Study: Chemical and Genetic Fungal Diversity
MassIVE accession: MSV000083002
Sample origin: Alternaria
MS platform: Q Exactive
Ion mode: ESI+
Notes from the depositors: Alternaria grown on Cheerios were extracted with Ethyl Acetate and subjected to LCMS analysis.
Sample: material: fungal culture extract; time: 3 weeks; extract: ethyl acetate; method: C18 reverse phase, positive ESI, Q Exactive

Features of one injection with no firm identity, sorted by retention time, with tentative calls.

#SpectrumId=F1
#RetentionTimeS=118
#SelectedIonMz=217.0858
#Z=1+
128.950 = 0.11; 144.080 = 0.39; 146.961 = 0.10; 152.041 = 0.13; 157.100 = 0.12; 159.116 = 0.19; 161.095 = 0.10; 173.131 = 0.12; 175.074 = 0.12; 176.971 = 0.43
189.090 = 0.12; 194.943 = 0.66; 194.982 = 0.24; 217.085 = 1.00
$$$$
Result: By mass alone: 157.100 C12H13+, 144.080 C10H10N+. No formula scored well. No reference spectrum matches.

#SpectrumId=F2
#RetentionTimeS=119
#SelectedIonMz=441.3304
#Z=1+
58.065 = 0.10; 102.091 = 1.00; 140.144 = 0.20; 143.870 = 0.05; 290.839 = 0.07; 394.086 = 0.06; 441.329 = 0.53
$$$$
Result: C24H45N2O5+; most likely C24H44N2O5 as [M+H]+. No structure assigned.
Assigned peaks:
441.329: precursor
140.144: C9H18N+
102.091: C5H12NO+
58.065: C3H8N+

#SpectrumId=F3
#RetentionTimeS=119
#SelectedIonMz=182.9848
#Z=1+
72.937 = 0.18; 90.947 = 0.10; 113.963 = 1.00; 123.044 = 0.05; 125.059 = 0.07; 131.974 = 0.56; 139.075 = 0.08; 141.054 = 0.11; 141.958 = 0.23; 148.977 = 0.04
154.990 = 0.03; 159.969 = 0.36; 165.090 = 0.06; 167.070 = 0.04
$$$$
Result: Probably not a sample metabolite as such: iron adduct ion, FeC5H7N2O2+. A better scan would help confirm this.

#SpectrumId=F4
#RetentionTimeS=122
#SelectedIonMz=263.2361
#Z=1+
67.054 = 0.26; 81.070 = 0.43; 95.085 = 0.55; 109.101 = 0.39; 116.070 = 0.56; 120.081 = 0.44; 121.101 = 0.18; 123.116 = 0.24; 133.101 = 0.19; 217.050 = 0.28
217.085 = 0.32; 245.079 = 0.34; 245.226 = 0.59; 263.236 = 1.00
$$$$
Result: Losses from the precursor: H2O to 245.226. By mass alone: 133.101 C10H13+, 123.116 C9H15+, 109.101 C8H13+, 95.085 C7H11+, 81.070 C6H9+, 67.054 C5H7+. No formula scored well. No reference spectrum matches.

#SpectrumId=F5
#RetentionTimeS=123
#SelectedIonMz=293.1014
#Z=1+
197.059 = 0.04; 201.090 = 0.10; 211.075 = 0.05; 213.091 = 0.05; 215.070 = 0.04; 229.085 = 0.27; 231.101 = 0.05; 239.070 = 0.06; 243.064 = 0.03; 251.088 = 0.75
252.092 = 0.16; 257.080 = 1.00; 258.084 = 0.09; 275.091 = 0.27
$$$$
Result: [M+H]+ of C15H16O6; probably Altenuene, COc1cc(O)c2c(c1)C1=CC(O)C(O)CC1(C)OC2=O or a near isomer.
Possible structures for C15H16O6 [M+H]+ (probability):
Altenuene, COc1cc(O)c2c(c1)C1=CC(O)C(O)CC1(C)OC2=O: 0.48
something else: 0.52
Assigned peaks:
275.091: C15H15O5+ (H2O lost)
257.080: C15H13O4+ (2 H2O lost)
239.070: C15H11O3+ (3 H2O lost)
231.101: C14H15O3+ (CH2O3 lost)
229.085: C14H13O3+ (CH2O2 + H2O lost)
213.091: C14H13O2+ (CH4O4 lost)
211.075: C14H11O2+ (CH6O4 lost)
201.090: C13H13O2+ (C2H4O4 lost)
197.059: C13H9O2+ (C2H8O4 lost)

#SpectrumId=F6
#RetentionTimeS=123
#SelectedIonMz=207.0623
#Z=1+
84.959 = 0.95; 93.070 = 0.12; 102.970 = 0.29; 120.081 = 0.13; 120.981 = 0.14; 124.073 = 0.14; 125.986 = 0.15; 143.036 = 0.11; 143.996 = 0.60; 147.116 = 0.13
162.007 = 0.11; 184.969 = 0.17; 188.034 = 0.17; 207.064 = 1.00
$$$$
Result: By mass alone: 93.070 C7H9+. No formula scored well. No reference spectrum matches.

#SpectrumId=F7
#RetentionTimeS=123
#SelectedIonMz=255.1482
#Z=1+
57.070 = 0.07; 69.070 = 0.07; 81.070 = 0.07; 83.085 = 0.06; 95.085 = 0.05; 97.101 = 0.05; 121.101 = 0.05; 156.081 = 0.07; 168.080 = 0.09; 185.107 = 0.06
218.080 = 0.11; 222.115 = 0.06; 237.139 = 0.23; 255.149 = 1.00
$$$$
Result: C16H19N2O+; most likely C16H18N2O as [M+H]+. No structure assigned. A better scan would help confirm this.
Possible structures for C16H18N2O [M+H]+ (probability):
Epoxyagroclavine, CN1CC2(C)OC2C2c3cccc4[nH]cc(c34)CC21: 0.11
something else: 0.89
Assigned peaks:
255.149: precursor
237.139: C16H17N2+ (H2O lost)
222.115: C15H14N2+•
185.107: C12H13N2+ (C4H6O lost)
168.080: C12H10N+ (C4H9NO lost)
156.081: C11H10N+ (C5H9NO lost)
97.101: C7H13+
95.085: C7H11+
83.085: C6H11+
81.070: C6H9+
69.070: C5H9+
57.070: C4H9+

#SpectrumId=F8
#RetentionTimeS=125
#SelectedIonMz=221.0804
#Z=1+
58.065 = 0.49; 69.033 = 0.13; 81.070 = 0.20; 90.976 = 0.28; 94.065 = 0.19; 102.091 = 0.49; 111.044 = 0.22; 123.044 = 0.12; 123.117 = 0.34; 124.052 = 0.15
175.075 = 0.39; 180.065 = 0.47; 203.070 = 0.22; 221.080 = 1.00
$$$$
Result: Losses from the precursor: H2O to 203.070, CH2O2 to 175.075. By mass alone: 123.044 C7H7O2+, 111.044 C6H7O2+, 102.091 C5H12NO+, 81.070 C6H9+, 69.033 C4H5O+, 58.065 C3H8N+. No formula scored well. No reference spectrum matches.
